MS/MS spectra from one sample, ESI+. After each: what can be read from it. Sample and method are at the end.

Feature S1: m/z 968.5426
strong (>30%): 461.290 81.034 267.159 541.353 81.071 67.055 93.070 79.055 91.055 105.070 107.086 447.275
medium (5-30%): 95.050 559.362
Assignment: Low-mass fragments fit 107.086 C8H11+, 105.070 C8H9+, 95.050 C6H7O+, 93.070 C7H9+. Collision energy 27.5.

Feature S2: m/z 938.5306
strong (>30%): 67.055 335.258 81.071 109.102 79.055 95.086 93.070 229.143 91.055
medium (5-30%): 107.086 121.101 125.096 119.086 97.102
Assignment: Low-mass fragments fit 125.096 C8H13O+, 121.101 C9H13+, 119.086 C9H11+, 109.102 C8H13+, 107.086 C8H11+, 97.102 C7H13+, 95.086 C7H11+, 93.070 C7H9+, 91.055 C7H7+. Commonly read as 91.055 (benzyl or tropylium), though other structures fit. Collision energy 27.5.

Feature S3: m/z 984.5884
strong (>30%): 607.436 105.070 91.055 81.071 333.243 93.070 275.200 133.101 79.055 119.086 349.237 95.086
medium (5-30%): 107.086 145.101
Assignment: Low-mass fragments fit 145.101 C11H13+, 133.101 C10H13+, 119.086 C9H11+, 107.086 C8H11+, 105.070 C8H9+, 95.086 C7H11+, 93.070 C7H9+. Collision energy 27.5.

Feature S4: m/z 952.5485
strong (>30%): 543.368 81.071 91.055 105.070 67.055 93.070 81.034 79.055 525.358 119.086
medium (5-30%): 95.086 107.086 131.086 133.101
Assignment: Low-mass fragments fit 133.101 C10H13+, 131.086 C10H11+, 119.086 C9H11+, 107.086 C8H11+, 105.070 C8H9+, 95.086 C7H11+, 93.070 C7H9+. Collision energy 27.5.

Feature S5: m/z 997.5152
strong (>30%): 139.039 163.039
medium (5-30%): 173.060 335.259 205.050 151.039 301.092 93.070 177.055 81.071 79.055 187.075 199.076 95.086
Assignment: Low-mass fragments fit 139.039 C7H7O3+, 95.086 C7H11+. Collision energy 27.5.

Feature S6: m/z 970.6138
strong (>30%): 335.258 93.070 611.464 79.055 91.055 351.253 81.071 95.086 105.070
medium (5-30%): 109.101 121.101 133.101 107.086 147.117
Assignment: Low-mass fragments fit 147.117 C11H15+, 133.101 C10H13+, 121.101 C9H13+, 109.101 C8H13+, 107.086 C8H11+, 105.070 C8H9+, 95.086 C7H11+, 93.070 C7H9+, 91.055 C7H7+. Commonly read as 91.055 (benzyl or tropylium), though other structures fit. Collision energy 27.5.

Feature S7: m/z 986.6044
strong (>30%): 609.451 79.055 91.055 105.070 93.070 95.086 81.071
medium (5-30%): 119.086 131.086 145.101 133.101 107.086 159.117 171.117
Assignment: Low-mass fragments fit 171.117 C13H15+, 159.117 C12H15+, 145.101 C11H13+, 133.101 C10H13+, 131.086 C10H11+, 119.086 C9H11+, 107.086 C8H11+, 105.070 C8H9+, 93.070 C7H9+. Collision energy 27.5.

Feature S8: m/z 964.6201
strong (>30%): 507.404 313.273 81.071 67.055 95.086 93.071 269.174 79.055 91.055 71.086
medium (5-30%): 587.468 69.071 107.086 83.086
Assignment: Low-mass fragments fit 107.086 C8H11+, 95.086 C7H11+, 91.055 C7H7+. Commonly read as 91.055 (benzyl or tropylium), though other structures fit. Collision energy 27.5.

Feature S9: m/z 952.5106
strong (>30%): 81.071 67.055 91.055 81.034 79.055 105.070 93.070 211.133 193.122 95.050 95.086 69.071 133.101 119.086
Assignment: Low-mass fragments fit 133.101 C10H13+, 119.086 C9H11+, 105.070 C8H9+, 95.086 C7H11+, 95.050 C6H7O+, 93.070 C7H9+, 91.055 C7H7+. Commonly read as 91.055 (benzyl or tropylium), though other structures fit. Collision energy 27.5.

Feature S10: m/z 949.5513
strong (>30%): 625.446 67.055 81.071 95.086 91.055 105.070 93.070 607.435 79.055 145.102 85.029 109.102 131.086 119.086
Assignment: Mass differences fit C12H20O10 to 625.446. Low-mass fragments fit 145.102 C11H13+, 131.086 C10H11+, 119.086 C9H11+, 109.102 C8H13+, 105.070 C8H9+, 93.070 C7H9+, 91.055 C7H7+. Commonly read as 91.055 (benzyl or tropylium), though other structures fit. Collision energy 27.5.

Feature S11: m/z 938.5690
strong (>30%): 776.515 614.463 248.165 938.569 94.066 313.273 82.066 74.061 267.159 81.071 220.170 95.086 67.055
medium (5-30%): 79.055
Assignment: Mass differences fit C6H10O5 to 776.515, C12H20O10 to 614.463. Low-mass fragments fit 95.086 C7H11+. Collision energy 27.5.

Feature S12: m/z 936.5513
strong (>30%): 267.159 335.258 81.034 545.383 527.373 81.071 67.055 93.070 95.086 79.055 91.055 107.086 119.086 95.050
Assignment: Low-mass fragments fit 119.086 C9H11+, 107.086 C8H11+, 95.086 C7H11+, 95.050 C6H7O+, 93.070 C7H9+, 91.055 C7H7+. Commonly read as 91.055 (benzyl or tropylium), though other structures fit. Collision energy 27.5.

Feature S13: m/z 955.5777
strong (>30%): 337.274 [C21H37O3+] 478.293 [C23H45NO7P+] 460.282 [C23H43NO6P+]
medium (5-30%): 81.071 [C6H9+] 67.055 [C5H7+] 95.086 [C7H11+] 306.279 [C20H36NO+] 69.071 [C5H9+] 93.070 [C7H9+] 98.985 [H4O4P+] 79.055 [C6H7+] 109.102 [C8H13+] 263.237 [C18H31O+] 83.086 [C6H11+]
Assignment: Tentative composition C46H89N2O14P2+. Collision energy 27.5.

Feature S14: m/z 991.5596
strong (>30%): 991.560 [C51H84NaO17+ precursor]
medium (5-30%): 697.340 [C33H54NaO14+] 405.137 [C15H26NaO11+]
weak (<5%): 535.288 85.029 [C4H5O2+] 347.095 [C12H20NaO10+] 97.029 [C5H5O2+] 93.071 [C7H9+] 91.040 [C3H7O3+] 91.055 [C7H7+] 79.055 [C6H7+] 81.071 [C6H9+] 243.083 [C9H16NaO6+] 69.034 [C4H5O+]
Assignment: Tentative composition C51H84NaO17+. Collision energy 27.5.

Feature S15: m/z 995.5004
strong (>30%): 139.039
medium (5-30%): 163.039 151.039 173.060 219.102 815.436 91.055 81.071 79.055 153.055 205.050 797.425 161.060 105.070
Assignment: Mass differences fit C6H12O6 to 815.436. Low-mass fragments fit 153.055 C8H9O3+, 139.039 C7H7O3+, 105.070 C8H9+. Collision energy 27.5.

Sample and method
Source given for the study: Indigofera bungeana
Mass spectrometer: Q Exactive
Data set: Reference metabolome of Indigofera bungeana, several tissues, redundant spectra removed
